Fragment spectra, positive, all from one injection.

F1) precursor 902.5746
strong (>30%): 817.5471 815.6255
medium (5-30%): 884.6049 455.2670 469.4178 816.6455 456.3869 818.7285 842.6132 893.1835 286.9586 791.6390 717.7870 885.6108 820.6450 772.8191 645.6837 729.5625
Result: Tentative composition C47H85NO13P+. Retention time: 2685 s.

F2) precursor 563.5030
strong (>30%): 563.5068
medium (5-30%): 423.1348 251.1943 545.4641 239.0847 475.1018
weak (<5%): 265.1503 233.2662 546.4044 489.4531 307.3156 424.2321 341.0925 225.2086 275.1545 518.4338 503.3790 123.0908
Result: Composition C36H67O4+; not identified further. A better scan would help confirm this. Retention time: 2686 s.

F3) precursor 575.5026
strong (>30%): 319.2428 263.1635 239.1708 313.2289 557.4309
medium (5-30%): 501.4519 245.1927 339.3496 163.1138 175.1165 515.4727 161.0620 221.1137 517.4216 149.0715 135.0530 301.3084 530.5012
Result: Composition C37H67O4+; not identified further. A better scan would help confirm this. Retention time: 2703 s.

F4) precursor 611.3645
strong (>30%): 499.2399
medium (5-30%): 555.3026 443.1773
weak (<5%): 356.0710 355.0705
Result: Tentative composition C40H52O3P+. Class: Benzene and substituted derivatives. Estimated probability 0.66. Retention time: 2749 s.
Peak formulas, by exact mass: m/z 443.1773 C28H28O3P+ (C12H24 lost); m/z 499.2399 C32H36O3P+ (C8H16 lost); m/z 555.3026 C36H44O3P+ (C4H8 lost)
Candidates for C40H51O3P [M+H]+, with the chance of each: 0.10 CC(C)(C)c1ccc(OP(Oc2ccc(-c3ccccc3)cc2)Oc2ccc(C(C)(C)C)cc2C(C)(C)C)c(C(C)(C)C)c1 (in silico); 0.90 none of these

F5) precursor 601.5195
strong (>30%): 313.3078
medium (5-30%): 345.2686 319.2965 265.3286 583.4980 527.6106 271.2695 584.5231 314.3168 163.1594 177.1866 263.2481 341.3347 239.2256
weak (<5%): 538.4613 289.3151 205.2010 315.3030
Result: Tentative composition C39H69O4+. A better scan would help confirm this. Retention time: 2760 s.

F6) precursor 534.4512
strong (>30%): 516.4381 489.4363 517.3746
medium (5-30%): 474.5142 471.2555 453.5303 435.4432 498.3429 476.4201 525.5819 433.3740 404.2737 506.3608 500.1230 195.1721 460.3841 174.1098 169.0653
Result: Tentative composition C33H60NO4+. A better scan would help confirm this. Retention time: 2769 s.

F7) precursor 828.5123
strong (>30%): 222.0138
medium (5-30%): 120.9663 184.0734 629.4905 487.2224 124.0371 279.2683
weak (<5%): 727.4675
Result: Tentative composition C45H76NNaO9P+. Estimated probability 0.58. Retention time: 2771 s.
Peak formulas, by exact mass: m/z 124.0371 C4H7NNaO2+; m/z 222.0138 C4H10NNaO6P+; m/z 279.2683 C19H35O+

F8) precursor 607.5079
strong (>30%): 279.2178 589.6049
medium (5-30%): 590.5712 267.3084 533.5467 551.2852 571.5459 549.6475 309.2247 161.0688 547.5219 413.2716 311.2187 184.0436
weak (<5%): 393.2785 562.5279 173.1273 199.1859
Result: Tentative composition C41H67O3+. Some main peaks are unassigned, so the spectrum may be mixed. Retention time: 2773 s.

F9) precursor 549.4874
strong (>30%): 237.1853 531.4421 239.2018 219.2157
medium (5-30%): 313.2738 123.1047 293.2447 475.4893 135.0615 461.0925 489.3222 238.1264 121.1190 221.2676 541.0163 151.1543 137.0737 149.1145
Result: Tentative composition C35H65O4+. Retention time: 2776 s.

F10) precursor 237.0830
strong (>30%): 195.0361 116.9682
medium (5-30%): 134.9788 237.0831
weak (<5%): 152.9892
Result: Likely calcium adduct ion: CaC8H21O3S+. Estimated probability 0.93. Retention time: 2793 s.

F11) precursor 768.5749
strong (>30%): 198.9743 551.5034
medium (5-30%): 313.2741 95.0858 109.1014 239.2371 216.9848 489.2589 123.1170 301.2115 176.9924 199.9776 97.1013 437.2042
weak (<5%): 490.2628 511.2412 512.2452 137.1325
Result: Small ions: 123.1170 C9H15+, 109.1014 C8H13+, 97.1013 C7H13+, 95.0858 C7H11+. Retention time: 2795 s.

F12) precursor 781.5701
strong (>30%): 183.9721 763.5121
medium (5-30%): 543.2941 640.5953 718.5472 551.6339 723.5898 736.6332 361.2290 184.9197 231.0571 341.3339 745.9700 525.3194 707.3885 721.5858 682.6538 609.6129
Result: Tentative composition C40H82N2O10P+. Retention time: 2802 s.

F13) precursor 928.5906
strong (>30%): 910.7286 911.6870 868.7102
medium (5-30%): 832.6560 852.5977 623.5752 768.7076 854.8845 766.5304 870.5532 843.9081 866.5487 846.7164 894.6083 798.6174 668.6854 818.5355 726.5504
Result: Tentative composition C49H87NO13P+. Another ion of the same compound would help confirm this. Some main peaks are unassigned, so the spectrum may be mixed. Retention time: 2804 s.

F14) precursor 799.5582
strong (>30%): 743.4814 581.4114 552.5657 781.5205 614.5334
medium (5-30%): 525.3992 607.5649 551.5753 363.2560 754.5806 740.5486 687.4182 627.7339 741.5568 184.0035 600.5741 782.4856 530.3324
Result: Tentative composition C43H80N2O9P+. Another ion of the same compound would help confirm this. Estimated probability 0.57. Retention time: 2816 s.
Peak formulas, by exact mass: m/z 551.5753 C37H75O2+; m/z 581.4114 C32H58N2O5P+; m/z 600.5741 C40H74NO2+ (C3H6NO7P lost); m/z 607.5649 C39H75O4+ (C4H5N2O5P lost); m/z 614.5334 C36H72NO6+ (C7H8NO3P lost); m/z 740.5486 C41H77N2O7P+•; m/z 741.5568 C41H78N2O7P+ (C2H2O2 lost)

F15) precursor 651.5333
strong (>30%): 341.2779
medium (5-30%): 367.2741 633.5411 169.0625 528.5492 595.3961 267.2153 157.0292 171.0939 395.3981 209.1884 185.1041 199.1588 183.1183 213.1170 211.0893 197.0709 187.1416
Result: Composition C43H71O4+; not identified further. A better scan would help confirm this. Some main peaks are unassigned, so the spectrum may be mixed. Retention time: 2825 s.

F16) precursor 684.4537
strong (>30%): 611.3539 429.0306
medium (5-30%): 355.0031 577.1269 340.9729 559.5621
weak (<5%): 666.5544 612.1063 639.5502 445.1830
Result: Reads as siloxane background ion. A better scan would help confirm this. Estimated probability 0.93. Retention time: 2841 s.

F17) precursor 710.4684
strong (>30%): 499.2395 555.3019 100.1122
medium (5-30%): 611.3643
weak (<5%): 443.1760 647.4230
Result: Ranked ion formulas (unconfirmed): C35H68NO13+ (score 0.51, explains 100%). Assuming C35H68NO13+: fragments: 611.3643 C29H55O13+, 555.3019 C25H47O13+, 499.2395 C21H39O13+, 443.1760 C17H31O13+. Retention time: 2842 s.

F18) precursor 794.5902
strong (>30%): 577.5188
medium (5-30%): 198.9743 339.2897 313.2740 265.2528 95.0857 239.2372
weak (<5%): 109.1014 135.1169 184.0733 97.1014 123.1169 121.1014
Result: Tentative composition C42H85NO10P+. Retention time: 2844 s.
Peak formulas, by exact mass: m/z 95.0857 C7H11+; m/z 109.1014 C8H13+; m/z 239.2372 C16H31O+; m/z 265.2528 C18H33O+; m/z 313.2740 C19H37O3+; m/z 339.2897 C21H39O3+; m/z 577.5188 C37H69O4+

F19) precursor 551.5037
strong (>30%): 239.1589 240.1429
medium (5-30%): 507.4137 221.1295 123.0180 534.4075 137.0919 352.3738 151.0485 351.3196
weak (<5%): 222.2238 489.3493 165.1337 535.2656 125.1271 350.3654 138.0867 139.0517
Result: Composition C35H67O4+; not identified further. A better scan would help confirm this. Retention time: 2850 s.

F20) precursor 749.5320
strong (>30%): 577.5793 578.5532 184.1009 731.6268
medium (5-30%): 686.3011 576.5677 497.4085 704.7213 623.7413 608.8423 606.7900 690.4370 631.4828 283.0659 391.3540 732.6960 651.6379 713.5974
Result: Tentative composition C40H78O10P+. Another ion of the same compound would help confirm this. Retention time: 2855 s.

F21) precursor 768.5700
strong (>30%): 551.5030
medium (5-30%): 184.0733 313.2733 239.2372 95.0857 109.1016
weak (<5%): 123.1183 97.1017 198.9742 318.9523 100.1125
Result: Small ions: 109.1016 C8H13+, 95.0857 C7H11+. Retention time: 2855 s.

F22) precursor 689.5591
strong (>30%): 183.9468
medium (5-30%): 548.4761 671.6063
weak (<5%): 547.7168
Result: Tentative composition C38H78N2O6P+. Some main peaks are unassigned, so the spectrum may be mixed. Retention time: 2871 s.

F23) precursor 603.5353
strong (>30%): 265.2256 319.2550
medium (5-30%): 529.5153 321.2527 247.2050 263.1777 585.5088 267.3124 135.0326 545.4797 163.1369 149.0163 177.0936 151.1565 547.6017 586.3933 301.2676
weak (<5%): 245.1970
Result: Tentative composition C39H71O4+. Retention time: 2894 s.

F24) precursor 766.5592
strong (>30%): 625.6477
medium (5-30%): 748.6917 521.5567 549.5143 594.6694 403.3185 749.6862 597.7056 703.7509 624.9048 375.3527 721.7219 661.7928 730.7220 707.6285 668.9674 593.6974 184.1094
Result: Tentative composition C40H81NO10P+. Some main peaks are unassigned, so the spectrum may be mixed. Retention time: 2898 s.

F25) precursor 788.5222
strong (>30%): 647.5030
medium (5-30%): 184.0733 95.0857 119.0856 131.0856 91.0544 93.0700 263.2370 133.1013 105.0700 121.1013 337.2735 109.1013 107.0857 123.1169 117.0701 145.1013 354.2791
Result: Composition C45H75NO8P+; not identified further. Retention time: 2922 s.

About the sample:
Organism: Mus musculus
MS platform: LTQ Orbitrap Velos
Study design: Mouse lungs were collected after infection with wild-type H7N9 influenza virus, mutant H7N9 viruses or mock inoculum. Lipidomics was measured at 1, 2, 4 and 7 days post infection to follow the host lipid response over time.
Run details: material: lung; time: 4 days; method: lipidomics LC-MS/MS positive mode, LTQ Orbitrap Velos
Dataset: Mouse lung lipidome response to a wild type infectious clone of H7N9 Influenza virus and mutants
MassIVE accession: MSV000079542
